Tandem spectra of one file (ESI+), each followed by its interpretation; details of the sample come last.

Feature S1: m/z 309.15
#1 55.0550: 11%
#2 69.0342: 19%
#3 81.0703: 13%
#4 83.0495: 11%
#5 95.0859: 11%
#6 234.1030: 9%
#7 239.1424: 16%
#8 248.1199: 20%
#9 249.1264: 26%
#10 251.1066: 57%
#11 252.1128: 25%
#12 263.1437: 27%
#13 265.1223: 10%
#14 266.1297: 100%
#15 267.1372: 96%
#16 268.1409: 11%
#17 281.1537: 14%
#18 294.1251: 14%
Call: Fragments with one fitting formula: 95.0859 C7H11+, 83.0495 C5H7O+, 81.0703 C6H9+. It comes off at 5.1 min.

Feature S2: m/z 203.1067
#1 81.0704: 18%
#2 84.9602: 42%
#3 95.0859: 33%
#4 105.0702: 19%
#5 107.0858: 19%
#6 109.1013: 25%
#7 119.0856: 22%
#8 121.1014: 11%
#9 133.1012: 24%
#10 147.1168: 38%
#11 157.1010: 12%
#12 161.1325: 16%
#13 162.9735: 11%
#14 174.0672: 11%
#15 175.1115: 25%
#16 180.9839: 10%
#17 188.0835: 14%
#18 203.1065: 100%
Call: Fragments with one fitting formula: 147.1168 C11H15+, 133.1012 C10H13+, 119.0856 C9H11+, 109.1013 C8H13+, 95.0859 C7H11+. It comes off at 5.5 min.

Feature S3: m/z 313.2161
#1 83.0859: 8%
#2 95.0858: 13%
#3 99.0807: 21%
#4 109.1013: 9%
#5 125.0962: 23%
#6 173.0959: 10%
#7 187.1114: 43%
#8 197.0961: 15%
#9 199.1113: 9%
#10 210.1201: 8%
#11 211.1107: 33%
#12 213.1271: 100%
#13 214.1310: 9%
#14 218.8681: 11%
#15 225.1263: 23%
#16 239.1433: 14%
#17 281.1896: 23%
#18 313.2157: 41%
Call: Fragments with one fitting formula: 125.0962 C8H13O+, 109.1013 C8H13+, 99.0807 C6H11O+, 95.0858 C7H11+, 83.0859 C6H11+. It comes off at 4.5 min.

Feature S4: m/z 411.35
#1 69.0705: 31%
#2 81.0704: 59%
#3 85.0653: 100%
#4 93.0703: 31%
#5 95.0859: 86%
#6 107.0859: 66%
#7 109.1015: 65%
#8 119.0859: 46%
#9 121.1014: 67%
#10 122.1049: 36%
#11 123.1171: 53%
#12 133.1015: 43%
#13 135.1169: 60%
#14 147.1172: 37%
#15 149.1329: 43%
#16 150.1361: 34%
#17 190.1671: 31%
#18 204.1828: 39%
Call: Fragments with one fitting formula: 135.1169 C10H15+, 109.1015 C8H13+, 107.0859 C8H11+, 95.0859 C7H11+, 85.0653 C5H9O+. It comes off at 5.6 min.

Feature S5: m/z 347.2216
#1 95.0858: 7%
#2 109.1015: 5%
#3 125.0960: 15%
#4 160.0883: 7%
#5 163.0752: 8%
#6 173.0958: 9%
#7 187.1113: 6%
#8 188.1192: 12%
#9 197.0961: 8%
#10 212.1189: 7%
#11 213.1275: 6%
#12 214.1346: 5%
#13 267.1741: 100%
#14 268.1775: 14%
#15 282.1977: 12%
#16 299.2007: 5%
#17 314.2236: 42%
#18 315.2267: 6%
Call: Fragments with one fitting formula: 125.0960 C8H13O+, 109.1015 C8H13+, 95.0858 C7H11+. It comes off at 5.5 min.

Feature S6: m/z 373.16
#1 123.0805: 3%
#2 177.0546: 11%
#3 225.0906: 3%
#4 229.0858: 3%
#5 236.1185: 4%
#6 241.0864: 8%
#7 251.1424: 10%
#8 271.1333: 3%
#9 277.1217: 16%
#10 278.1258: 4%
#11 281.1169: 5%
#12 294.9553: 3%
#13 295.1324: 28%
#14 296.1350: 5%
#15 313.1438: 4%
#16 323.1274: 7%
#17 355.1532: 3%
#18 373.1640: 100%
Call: Fragments with one fitting formula: 123.0805 C8H11O+. It comes off at 4.7 min.

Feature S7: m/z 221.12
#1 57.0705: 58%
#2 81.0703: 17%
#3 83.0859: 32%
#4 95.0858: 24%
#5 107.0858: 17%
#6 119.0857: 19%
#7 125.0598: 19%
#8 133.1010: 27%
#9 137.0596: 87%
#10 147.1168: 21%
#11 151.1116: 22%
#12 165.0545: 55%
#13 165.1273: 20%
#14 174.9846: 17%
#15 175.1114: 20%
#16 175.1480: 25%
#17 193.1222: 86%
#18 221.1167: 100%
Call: Fragments with one fitting formula: 83.0859 C6H11+. It comes off at 5.1 min.

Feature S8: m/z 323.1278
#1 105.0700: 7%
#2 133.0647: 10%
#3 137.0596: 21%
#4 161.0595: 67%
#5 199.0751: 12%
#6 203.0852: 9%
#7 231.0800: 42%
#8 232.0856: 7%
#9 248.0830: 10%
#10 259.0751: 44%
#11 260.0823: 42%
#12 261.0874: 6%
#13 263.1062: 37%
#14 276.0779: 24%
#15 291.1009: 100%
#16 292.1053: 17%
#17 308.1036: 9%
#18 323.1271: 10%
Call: Fragments with one fitting formula: 105.0700 C8H9+. It comes off at 4.4 min.

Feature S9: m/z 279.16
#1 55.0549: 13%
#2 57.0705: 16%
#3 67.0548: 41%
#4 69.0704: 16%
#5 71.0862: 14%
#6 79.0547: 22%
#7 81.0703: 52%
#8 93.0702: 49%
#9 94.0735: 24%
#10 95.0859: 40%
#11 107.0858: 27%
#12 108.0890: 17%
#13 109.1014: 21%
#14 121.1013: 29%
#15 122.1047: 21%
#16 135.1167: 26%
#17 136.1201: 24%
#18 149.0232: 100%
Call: Fragments with one fitting formula: 107.0858 C8H11+, 95.0859 C7H11+, 93.0702 C7H9+, 81.0703 C6H9+, 67.0548 C5H7+. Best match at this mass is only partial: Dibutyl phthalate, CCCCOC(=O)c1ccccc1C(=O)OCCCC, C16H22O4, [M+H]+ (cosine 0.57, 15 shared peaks). It comes off at 5.4 min.

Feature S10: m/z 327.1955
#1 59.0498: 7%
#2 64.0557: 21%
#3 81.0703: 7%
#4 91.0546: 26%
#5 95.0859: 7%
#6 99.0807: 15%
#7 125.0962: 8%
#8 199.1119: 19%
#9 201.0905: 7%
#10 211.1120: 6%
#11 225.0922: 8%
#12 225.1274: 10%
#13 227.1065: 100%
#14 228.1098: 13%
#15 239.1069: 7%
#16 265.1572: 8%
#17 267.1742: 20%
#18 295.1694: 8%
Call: Fragments with one fitting formula: 125.0962 C8H13O+, 99.0807 C6H11O+, 95.0859 C7H11+, 91.0546 C7H7+, 81.0703 C6H9+. It comes off at 4.3 min.

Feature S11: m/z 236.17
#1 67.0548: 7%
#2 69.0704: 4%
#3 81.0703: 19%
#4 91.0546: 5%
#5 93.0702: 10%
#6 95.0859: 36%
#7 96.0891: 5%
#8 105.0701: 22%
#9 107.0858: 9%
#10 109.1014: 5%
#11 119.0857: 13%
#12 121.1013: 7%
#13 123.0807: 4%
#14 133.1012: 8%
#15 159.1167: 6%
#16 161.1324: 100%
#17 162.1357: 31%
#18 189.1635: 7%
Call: No annotation. It comes off at 5.3 min.

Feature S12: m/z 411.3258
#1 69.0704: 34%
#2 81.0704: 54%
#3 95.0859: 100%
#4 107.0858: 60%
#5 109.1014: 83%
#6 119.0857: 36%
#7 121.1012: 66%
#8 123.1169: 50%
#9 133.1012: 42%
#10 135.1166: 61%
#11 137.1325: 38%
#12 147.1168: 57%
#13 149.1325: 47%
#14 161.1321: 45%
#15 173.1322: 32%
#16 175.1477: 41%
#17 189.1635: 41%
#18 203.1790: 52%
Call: Fragments with one fitting formula: 147.1168 C11H15+, 135.1166 C10H15+, 109.1014 C8H13+, 107.0858 C8H11+, 95.0859 C7H11+. It comes off at 4.8 min.

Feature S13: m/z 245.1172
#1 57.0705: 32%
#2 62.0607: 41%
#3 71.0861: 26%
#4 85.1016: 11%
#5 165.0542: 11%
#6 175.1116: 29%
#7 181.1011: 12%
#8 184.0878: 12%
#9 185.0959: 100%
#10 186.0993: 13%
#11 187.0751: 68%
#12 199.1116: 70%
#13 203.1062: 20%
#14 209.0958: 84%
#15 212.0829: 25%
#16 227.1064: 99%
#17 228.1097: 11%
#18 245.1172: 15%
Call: Fragments with one fitting formula: 85.1016 C6H13+, 71.0861 C5H11+, 62.0607 C2H8NO+. It comes off at 4.4 min.

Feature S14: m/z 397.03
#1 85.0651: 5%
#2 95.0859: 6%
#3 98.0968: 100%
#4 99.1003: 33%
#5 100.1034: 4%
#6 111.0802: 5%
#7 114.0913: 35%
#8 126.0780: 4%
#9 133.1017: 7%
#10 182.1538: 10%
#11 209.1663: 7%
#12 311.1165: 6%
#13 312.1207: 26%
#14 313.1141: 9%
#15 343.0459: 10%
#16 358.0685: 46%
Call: Fragments with one fitting formula: 133.1017 C10H13+, 114.0913 C6H12NO+, 98.0968 C6H12N+, 95.0859 C7H11+, 85.0651 C5H9O+. It comes off at 4.3 min.

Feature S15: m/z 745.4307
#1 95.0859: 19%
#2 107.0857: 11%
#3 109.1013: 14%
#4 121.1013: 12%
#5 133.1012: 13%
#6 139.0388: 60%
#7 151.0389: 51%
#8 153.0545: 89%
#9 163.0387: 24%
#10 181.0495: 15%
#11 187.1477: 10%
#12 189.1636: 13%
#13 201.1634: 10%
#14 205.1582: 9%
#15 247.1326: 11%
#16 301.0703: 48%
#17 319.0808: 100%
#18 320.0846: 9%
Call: Fragments with one fitting formula: 153.0545 C8H9O3+, 139.0388 C7H7O3+, 133.1012 C10H13+, 109.1013 C8H13+, 95.0859 C7H11+. It comes off at 5.3 min.

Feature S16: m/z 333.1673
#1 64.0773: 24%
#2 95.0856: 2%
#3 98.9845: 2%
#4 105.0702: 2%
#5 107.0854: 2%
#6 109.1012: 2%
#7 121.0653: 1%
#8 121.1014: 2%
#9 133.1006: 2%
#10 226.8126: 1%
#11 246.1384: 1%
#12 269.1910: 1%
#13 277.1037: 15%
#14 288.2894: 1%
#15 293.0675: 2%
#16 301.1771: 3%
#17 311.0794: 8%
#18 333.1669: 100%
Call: Fragments with one fitting formula: 121.0653 C8H9O+, 109.1012 C8H13+, 107.0854 C8H11+, 105.0702 C8H9+, 95.0856 C7H11+. It comes off at 4.5 min.

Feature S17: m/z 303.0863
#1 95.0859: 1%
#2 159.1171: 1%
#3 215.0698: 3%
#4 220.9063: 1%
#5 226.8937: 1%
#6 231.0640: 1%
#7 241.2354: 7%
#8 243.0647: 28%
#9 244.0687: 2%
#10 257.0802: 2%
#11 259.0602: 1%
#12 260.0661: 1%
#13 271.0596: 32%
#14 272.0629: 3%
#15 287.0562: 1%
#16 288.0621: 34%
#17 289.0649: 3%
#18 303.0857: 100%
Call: Not annotated. It comes off at 4.4 min.

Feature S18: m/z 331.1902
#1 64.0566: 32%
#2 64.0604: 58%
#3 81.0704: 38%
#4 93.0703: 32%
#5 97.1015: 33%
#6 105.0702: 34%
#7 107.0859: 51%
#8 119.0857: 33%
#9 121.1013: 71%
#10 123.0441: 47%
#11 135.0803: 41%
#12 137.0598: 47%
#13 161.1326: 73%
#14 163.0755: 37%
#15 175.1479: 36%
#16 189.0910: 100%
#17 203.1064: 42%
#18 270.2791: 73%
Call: Fragments with one fitting formula: 161.1326 C12H17+, 135.0803 C9H11O+, 123.0441 C7H7O2+, 107.0859 C8H11+, 81.0704 C6H9+. It comes off at 4.7 min.

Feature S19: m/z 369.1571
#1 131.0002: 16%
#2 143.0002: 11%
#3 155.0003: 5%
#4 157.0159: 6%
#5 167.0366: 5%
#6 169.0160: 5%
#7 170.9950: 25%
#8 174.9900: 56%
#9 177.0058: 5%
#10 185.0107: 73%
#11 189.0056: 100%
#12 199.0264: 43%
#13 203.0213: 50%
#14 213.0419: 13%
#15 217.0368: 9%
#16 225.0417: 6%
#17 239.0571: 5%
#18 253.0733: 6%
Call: Likely metal adduct ion. Confidence 0.61. It comes off at 5.6 min.

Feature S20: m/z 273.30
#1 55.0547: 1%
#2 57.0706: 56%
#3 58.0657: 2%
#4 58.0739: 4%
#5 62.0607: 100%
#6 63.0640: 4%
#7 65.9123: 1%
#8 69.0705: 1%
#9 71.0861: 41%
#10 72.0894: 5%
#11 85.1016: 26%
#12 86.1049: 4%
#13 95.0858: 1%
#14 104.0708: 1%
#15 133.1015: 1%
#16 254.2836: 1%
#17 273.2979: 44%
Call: Fragments with one fitting formula: 71.0861 C5H11+. It comes off at 5.3 min.

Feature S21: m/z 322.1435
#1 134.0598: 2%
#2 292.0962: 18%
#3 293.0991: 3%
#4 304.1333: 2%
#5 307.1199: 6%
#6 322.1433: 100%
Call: Fragments with one fitting formula: 134.0598 C8H8NO+. It comes off at 4.5 min.

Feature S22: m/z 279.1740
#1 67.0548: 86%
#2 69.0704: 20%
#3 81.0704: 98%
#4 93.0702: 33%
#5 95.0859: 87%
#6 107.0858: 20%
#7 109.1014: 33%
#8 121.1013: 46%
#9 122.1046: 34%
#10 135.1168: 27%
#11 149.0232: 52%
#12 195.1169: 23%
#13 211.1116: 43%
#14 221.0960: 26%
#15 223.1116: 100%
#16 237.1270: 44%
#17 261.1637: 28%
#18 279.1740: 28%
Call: Fragments with one fitting formula: 109.1014 C8H13+, 95.0859 C7H11+, 93.0702 C7H9+, 81.0704 C6H9+, 67.0548 C5H7+. It comes off at 5.6 min.

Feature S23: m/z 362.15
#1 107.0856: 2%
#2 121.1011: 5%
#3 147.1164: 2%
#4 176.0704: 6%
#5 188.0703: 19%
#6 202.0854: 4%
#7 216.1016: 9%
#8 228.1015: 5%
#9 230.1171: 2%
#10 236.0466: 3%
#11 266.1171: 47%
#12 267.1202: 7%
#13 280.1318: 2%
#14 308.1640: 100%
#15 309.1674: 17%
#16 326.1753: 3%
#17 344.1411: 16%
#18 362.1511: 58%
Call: No confident match or formula. It comes off at 4.4 min.

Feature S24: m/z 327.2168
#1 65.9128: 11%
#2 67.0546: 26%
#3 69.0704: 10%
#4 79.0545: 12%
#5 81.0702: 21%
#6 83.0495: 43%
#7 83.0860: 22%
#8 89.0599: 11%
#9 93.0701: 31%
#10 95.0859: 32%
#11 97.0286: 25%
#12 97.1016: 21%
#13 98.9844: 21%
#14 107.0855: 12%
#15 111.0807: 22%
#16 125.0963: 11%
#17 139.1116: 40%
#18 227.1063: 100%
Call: Fragments with one fitting formula: 139.1116 C9H15O+, 95.0859 C7H11+, 93.0701 C7H9+, 83.0495 C5H7O+, 67.0546 C5H7+. It comes off at 4.8 min.

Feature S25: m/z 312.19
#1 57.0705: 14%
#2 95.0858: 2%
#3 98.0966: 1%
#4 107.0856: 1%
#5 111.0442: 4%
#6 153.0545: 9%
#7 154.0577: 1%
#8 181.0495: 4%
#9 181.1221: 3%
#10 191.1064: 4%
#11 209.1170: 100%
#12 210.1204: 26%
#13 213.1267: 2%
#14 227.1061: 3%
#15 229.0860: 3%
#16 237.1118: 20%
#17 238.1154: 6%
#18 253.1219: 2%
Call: Fragments with one fitting formula: 153.0545 C8H9O3+, 57.0705 C4H9+. It comes off at 4.5 min.

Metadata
Species: Euphorbiaceae
MS platform: Q-Exactive Plus
Preparation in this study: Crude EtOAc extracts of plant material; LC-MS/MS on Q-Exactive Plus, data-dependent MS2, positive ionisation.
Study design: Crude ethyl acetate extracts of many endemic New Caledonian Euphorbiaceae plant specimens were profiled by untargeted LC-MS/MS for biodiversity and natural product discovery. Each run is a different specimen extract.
Setting: New Caledonia
Material: plant crude extract
Extract: ethyl acetate
Method: Q-Exactive Plus, ddMS2, positive mode
Data set: New Caledonian Euphorbiaceae part2
